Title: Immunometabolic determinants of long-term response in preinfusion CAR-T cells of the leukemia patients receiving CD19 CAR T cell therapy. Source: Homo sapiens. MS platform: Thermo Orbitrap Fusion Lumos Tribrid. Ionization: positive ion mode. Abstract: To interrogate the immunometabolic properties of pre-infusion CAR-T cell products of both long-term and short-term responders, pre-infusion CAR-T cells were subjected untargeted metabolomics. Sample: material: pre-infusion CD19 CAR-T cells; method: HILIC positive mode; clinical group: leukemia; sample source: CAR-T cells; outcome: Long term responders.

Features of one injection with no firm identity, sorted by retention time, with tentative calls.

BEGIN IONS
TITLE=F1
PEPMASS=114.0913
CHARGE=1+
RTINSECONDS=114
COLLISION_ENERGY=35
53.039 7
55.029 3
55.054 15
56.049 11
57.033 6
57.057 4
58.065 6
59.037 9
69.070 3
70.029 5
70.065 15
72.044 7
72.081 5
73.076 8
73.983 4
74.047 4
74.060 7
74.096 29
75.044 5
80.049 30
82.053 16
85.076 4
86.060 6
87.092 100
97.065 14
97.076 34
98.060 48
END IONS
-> Composition C6H12NO+; not identified further. Possibly formed in the source.
Annotated peaks: m/z 53.039 C4H5+ (loss of C2H7NO) | m/z 55.054 C4H7+ (loss of C2H5NO) | m/z 56.049 C3H6N+ (loss of C3H6O) | m/z 57.033 C3H5O+ (loss of C3H7N) | m/z 58.065 C3H8N+ (loss of C3H4O) | m/z 70.029 C3H4NO+ (loss of C3H8) | m/z 70.065 C4H8N+ (loss of C2H4O) | m/z 72.044 C3H6NO+ (loss of C3H6) | m/z 72.081 C4H10N+ (loss of C2H2O) | m/z 74.060 C3H8NO+ (loss of C3H4) | m/z 80.049 C5H6N+ (loss of CH6O) | m/z 86.060 C4H8NO+ (loss of C2H4) | m/z 97.065 C6H9O+ (loss of NH3) | m/z 98.060 C5H8NO+ (loss of CH4)

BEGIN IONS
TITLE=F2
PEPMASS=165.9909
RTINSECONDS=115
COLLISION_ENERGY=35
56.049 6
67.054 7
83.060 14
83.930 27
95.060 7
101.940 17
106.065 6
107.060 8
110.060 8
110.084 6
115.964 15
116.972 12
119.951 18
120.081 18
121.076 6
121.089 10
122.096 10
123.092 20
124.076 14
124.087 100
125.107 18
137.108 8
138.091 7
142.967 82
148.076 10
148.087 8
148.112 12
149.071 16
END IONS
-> Formula: undetermined. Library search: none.

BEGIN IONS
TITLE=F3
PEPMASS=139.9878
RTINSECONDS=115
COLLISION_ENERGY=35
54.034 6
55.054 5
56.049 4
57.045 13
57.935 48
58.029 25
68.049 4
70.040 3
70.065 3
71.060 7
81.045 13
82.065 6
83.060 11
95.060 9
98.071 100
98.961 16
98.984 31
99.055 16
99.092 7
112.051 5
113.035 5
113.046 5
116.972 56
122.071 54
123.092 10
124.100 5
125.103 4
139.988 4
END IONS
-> Formula: undetermined. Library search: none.

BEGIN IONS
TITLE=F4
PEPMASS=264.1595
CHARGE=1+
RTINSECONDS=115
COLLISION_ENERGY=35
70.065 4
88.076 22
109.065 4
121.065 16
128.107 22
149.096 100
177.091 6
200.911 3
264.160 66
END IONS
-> Tentatively 1-(4-methoxyphenyl)-2-methyl-2-morpholin-4-ylpropan-1-one, COc1ccc(C(=O)C(C)(C)N2CCOCC2)cc1 or a related isomer (C15H21NO3, [M+H]+). Likely class: Organooxygen compounds.
Annotated peaks: m/z 88.076 C4H10NO+ | m/z 109.065 C7H9O+ | m/z 121.065 C8H9O+ | m/z 128.107 C7H14NO+ | m/z 149.096 C10H13O+ | m/z 177.091 C11H13O2+ (loss of C4H9NO) | m/z 264.160 precursor
Ranked candidates for C15H21NO3 [M+H]+: 1-(4-methoxyphenyl)-2-methyl-2-morpholin-4-ylpropan-1-one, COc1ccc(C(=O)C(C)(C)N2CCOCC2)cc1 34% | 1-(3-methoxyphenyl)-2-methyl-2-morpholin-4-ylpropan-1-one, COc1cccc(C(=O)C(C)(C)N2CCOCC2)c1 26% | something else 40%

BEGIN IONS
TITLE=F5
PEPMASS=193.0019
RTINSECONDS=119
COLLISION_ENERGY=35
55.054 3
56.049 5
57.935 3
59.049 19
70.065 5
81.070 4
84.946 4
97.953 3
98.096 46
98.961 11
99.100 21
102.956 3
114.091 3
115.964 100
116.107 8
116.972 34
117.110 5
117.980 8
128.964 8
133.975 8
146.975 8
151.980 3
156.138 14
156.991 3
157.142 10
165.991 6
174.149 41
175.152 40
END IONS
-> Likely nickel adduct ion: NiC6H7N4+. The spectrum may be mixed.

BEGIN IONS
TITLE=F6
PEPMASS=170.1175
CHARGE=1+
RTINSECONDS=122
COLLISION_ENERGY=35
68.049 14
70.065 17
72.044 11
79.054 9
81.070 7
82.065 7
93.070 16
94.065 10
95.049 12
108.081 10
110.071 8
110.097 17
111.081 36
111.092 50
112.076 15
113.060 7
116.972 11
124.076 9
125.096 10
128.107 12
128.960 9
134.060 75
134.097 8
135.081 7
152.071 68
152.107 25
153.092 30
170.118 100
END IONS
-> Likely formula C9H15NO2 ([M+H]+, ion C9H16NO2+).
Annotated peaks: m/z 68.049 C4H6N+ | m/z 70.065 C4H8N+ | m/z 72.044 C3H6NO+ (loss of C6H10O) | m/z 79.054 C6H7+ (loss of C3H9NO2) | m/z 81.070 C6H9+ (loss of C3H7NO2) | m/z 82.065 C5H8N+ (loss of C4H8O2) | m/z 93.070 C7H9+ (loss of C2H7NO2) | m/z 94.065 C6H8N+ (loss of C3H8O2) | m/z 95.049 C6H7O+ (loss of C3H9NO) | m/z 108.081 C7H10N+ (loss of C2H6O2) | m/z 110.097 C7H12N+ (loss of C2H4O2) | m/z 111.081 C7H11O+ (loss of C2H5NO) | m/z 112.076 C6H10NO+ (loss of C3H6O) | m/z 113.060 C6H9O2+ (loss of C3H7N) | m/z 124.076 C7H10NO+ (loss of C2H6O) | m/z 125.096 C8H13O+ (loss of CH3NO) | m/z 128.107 C7H14NO+ (loss of C2H2O) | m/z 134.097 C9H12N+ (loss of 2 H2O) | m/z 135.081 C9H11O+ (loss of H2O + NH3) | m/z 152.107 C9H14NO+ (loss of H2O) | m/z 153.092 C9H13O2+ (loss of NH3) | m/z 170.118 precursor

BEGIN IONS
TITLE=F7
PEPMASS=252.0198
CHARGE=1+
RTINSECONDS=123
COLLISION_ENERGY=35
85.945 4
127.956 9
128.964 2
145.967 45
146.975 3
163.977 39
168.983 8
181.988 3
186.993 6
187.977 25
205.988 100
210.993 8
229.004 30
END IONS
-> Likely inorganic or metal-containing ion.

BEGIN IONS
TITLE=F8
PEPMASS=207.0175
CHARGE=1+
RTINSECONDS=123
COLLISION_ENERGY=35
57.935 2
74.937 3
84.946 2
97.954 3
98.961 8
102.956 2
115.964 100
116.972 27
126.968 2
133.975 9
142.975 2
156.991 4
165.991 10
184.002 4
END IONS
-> Likely inorganic or metal-containing ion.
